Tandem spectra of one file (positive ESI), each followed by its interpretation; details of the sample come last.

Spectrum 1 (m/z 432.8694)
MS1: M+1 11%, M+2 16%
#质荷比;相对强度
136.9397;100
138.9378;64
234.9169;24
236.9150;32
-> Reads as inorganic or metal-containing ion. (p = 0.80). Observed at 6.9 min. CE 35.

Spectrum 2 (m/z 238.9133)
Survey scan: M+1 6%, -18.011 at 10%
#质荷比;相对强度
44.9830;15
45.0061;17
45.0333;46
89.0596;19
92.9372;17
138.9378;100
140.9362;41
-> Reads as inorganic or metal-containing ion. (p = 0.80). Observed at 6.9 min. CE 35.

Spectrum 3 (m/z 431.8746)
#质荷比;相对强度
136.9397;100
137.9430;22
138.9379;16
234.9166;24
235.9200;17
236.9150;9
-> Reads as inorganic or metal-containing ion. (p = 0.80). Observed at 6.9 min. CE 35.

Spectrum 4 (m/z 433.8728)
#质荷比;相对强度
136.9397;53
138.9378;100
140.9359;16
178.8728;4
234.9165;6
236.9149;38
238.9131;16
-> Reads as inorganic or metal-containing ion. (p = 0.80). Observed at 6.9 min. CE 35.

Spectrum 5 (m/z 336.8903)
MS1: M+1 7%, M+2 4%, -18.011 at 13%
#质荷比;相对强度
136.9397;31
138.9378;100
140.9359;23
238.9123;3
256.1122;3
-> Reads as inorganic or metal-containing ion. (p = 0.80). Observed at 6.9 min. CE 35.

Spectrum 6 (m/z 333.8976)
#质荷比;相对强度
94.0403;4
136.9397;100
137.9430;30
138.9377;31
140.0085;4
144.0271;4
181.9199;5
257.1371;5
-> Reads as inorganic or metal-containing ion. (p = 0.80). Observed at 6.9 min. CE 35.

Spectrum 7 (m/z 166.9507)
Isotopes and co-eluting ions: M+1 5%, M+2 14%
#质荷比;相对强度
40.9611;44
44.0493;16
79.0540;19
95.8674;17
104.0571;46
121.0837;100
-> No annotation. Observed at 6.9 min. CE 35.

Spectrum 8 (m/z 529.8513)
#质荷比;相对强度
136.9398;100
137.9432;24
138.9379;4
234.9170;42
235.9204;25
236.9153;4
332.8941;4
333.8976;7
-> Reads as inorganic or metal-containing ion. (p = 0.80). Observed at 6.9 min. CE 35.

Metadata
Organism or sample type: Homo sapiens
Acquired on: Thermo Orbitrap Fusion Lumos Tribrid
Method: HILIC positive
Treatment: CD19 CAR T cell therapy
Time: day 28 after CAR T infusion
Clinical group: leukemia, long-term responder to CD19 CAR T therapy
Material: bone marrow serum
Sample metadata: outcome: Long-term responders
Study: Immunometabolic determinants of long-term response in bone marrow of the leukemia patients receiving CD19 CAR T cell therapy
